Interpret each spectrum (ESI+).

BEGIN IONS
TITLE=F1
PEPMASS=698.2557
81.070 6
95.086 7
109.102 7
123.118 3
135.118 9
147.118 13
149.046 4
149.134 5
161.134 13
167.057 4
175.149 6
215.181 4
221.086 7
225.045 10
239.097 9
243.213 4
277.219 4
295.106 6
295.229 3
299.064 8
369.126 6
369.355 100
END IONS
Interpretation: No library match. No confident formula. Small ions: 95.086 C7H11+, 81.070 C6H9+. The spectrum may be mixed. Retention time: 9.2 min. Energy setting: 35.

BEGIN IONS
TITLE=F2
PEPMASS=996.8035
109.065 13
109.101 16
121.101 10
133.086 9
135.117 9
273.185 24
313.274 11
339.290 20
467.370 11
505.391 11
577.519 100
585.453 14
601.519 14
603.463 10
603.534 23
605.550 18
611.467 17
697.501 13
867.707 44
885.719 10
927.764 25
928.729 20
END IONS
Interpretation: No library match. No confident formula. Small ions: 135.117 C10H15+, 121.101 C9H13+, 109.101 C8H13+, 109.065 C7H9O+. Retention time: 9.2 min. Energy setting: 35.

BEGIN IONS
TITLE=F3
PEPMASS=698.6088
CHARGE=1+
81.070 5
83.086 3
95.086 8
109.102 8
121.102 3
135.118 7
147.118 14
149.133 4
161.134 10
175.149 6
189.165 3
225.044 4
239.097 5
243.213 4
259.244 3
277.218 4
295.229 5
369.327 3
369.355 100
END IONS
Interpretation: Tentative composition C45H80NO4+. A better scan would help confirm this. Much of the strong signal is not assigned to this ion. Retention time: 9.2 min. Energy setting: 35.

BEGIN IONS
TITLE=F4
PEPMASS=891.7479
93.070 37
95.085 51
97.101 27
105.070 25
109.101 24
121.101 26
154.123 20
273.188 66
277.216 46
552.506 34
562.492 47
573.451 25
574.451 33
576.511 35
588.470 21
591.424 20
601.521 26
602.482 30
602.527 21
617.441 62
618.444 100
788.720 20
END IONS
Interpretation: Tentative composition C50H104N2O8P+. Another ion of the same compound would help confirm this. Retention time: 9.2 min. Energy setting: 35.

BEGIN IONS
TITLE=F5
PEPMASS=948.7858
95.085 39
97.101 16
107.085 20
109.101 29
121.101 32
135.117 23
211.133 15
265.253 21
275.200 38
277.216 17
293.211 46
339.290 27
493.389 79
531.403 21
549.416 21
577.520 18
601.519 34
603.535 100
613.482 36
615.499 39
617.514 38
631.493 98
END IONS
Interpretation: Tentative composition C57H106NO9+. Retention time: 9.2 min. Energy setting: 35.
Peak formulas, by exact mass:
- 95.085: C7H11+
- 97.101: C7H13+
- 107.085: C8H11+
- 109.101: C8H13+
- 121.101: C9H13+
- 135.117: C10H15+
- 211.133: C12H19O3+
- 265.253: C18H33O+
- 275.200: C18H27O2+
- 277.216: C18H29O2+
- 293.211: C18H29O3+
- 339.290: C21H39O3+
- 493.389: C30H53O5+
- 531.403: C33H55O5+
- 549.416: C33H57O6+
- 577.520: C37H69O4+
- 601.519: C39H69O4+
- 603.535: C39H71O4+
- 615.499: C39H67O5+
- 617.514: C39H69O5+
- 631.493: C39H67O6+

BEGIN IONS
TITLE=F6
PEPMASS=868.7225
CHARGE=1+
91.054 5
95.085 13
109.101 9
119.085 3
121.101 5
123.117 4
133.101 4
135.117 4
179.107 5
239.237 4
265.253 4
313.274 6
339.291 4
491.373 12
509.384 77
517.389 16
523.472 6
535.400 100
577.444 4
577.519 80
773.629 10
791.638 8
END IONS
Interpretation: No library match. No confident formula. Small ions: 109.101 C8H13+, 95.085 C7H11+. Retention time: 9.3 min. Energy setting: 35.

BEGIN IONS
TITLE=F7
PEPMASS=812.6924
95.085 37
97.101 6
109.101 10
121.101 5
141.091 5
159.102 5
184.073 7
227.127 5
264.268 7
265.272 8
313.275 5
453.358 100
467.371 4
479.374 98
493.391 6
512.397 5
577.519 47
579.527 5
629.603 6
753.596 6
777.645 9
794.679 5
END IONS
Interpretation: A weak lead: HexCer 42:1;O3, C48H93NO9, [M+H-H2O]+. What was isolated is the M+2 isotope of that ion. Retention time: 9.3 min. Energy setting: 35.

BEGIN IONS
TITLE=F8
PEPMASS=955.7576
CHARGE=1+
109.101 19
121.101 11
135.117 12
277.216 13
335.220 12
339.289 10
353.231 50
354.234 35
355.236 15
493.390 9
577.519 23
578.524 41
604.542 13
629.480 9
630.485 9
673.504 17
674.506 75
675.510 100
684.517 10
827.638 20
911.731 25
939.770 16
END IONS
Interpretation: Tentative composition C57H104NaO9+. Likely class: Glycerolipids. Another ion of the same compound would help confirm this. Retention time: 9.3 min. Energy setting: 35.
Peak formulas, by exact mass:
- 109.101: C8H13+
- 121.101: C9H13+
- 135.117: C10H15+
- 277.216: C18H29O2+
- 339.289: C21H39O3+
- 354.234: C27H30+•
- 493.390: C30H53O5+
- 577.519: C37H69O4+
- 673.504: C41H69O7+
- 674.506: C39H71NaO7+•
- 827.638: C49H88NaO8+

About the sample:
Organism: Homo sapiens
Mass spectrometer: Obitrap ID-X Tribrid
Sample: time: 2-10 days (fresh, pre-placement); material: tibial bone; decomposition stage: Fresh; method: reversed-phase C18, positive ESI, lipidomics; clinical group: deceased body donor
Project: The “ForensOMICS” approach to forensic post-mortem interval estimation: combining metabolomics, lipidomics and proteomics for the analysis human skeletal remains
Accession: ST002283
